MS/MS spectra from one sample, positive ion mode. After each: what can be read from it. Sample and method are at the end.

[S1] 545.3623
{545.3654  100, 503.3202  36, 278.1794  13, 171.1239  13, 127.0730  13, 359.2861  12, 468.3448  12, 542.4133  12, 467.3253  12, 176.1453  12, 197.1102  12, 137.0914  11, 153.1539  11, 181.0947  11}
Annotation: Ion formula probably C27H54NaO9+. This ion alone may not settle the call. Elutes at 350 s.

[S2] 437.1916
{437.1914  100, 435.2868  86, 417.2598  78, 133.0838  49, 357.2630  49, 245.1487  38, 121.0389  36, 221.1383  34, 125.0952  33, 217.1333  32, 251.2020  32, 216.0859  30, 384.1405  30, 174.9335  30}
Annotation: The ion is C24H30NaO6+. This ion alone may not settle the call. Much of the strong signal is not assigned to this ion. Elutes at 323 s.

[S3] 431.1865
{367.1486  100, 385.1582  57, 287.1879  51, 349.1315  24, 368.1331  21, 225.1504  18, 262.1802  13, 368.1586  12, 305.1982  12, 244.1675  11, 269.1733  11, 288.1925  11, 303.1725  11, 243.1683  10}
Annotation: No formula scored well. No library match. Elutes at 349 s.

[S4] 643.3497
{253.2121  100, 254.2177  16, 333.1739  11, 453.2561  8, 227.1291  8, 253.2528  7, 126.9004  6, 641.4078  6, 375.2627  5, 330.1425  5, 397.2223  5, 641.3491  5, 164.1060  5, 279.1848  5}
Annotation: Ion formula probably C28H60NaO10S2+. A better scan would help confirm this. Elutes at 347 s.
Assigned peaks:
  m/z 253.2121 C14H30NaO2+
  m/z 253.2528 C17H33O+
  m/z 333.1739 C16H29O5S+
  m/z 397.2223 C18H37O7S+
Structure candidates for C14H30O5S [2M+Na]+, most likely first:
  30% C12-ae1s (tentative), CCCCCCCCCCCCOCCOS(=O)(=O)O
  70% something else

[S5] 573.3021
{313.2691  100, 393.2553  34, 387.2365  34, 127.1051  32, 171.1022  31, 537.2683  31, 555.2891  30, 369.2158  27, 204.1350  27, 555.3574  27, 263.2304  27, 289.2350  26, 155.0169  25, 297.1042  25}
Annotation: Losses from the precursor: H2O to 555.2891. No formula scored well. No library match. Elutes at 345 s.

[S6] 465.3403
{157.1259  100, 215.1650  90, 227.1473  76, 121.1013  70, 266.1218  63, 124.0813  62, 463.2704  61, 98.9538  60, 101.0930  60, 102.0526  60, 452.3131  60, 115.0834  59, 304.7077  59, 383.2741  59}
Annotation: Ion formula probably C24H49O8+. A better scan would help confirm this. Much of the strong signal is not assigned to this ion. Elutes at 333 s.

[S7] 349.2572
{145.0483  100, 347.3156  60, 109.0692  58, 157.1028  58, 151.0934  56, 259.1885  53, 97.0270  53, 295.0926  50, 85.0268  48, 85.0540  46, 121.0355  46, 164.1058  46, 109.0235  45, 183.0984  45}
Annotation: Ion formula probably C18H37O6+. Much of the strong signal is not assigned to this ion. Elutes at 325 s.

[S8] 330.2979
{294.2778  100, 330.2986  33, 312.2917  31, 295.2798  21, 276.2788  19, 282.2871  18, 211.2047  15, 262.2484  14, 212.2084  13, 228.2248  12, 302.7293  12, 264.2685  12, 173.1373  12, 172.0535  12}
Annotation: Ion formula probably C19H40NO3+. Elutes at 321 s.

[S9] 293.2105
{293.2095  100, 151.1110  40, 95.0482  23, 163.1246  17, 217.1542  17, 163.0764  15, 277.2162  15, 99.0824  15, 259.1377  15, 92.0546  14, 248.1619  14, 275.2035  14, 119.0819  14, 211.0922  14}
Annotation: Ion formula probably C18H29O3+. Elutes at 348 s.

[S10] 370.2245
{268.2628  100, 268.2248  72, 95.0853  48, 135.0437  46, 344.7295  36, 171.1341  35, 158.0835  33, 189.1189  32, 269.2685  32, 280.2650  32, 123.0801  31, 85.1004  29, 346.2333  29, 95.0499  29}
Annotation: By mass alone: 95.0853 C7H11+, 95.0499 C6H7O+, 85.1004 C6H13+. No formula scored well. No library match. Elutes at 340 s.

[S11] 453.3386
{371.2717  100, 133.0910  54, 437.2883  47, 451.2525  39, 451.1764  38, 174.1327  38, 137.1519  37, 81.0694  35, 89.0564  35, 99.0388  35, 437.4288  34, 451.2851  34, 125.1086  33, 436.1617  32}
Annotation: By mass alone: 81.0694 C6H9+. No formula scored well. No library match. Elutes at 346 s.

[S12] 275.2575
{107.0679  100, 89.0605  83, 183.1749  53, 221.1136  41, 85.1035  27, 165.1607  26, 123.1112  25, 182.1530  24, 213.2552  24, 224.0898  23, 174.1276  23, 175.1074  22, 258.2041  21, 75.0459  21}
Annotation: Ion formula probably C16H35O3+. A better scan would help confirm this. Much of the strong signal is not assigned to this ion. Elutes at 352 s.

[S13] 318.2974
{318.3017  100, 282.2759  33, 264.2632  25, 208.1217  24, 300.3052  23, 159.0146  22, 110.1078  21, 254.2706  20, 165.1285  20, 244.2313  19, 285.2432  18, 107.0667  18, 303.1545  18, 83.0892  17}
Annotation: Ion formula probably C18H40NO3+. A better scan would help confirm this. Much of the strong signal is not assigned to this ion. Elutes at 328 s.

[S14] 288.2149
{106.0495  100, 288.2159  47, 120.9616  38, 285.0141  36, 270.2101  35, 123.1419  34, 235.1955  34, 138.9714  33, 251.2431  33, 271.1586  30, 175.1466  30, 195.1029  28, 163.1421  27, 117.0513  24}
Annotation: Ion formula probably C15H30NO4+. Much of the strong signal is not assigned to this ion. Elutes at 319 s.

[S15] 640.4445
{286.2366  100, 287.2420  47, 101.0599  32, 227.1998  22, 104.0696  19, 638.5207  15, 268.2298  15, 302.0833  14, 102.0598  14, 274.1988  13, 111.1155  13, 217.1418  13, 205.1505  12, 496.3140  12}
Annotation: By mass alone: 111.1155 C8H15+, 104.0696 C4H10NO2+, 101.0599 C5H9O2+. No formula scored well. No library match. Elutes at 357 s.

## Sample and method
Source: Homo sapiens
Instrument: maXis
Study design: Forensic study of skin chemistry from swabs of volunteers' hands (fingers and palm) and of their personal objects such as phones, keys and wallets. Samples come from many healthy volunteers, analysed by LC-MS/MS.
Sample: extract: ethanol-water (1:1); material: skin swab, middle finger; method: C18 reverse phase, ESI positive, maXis Impact HD; clinical group: healthy
Project: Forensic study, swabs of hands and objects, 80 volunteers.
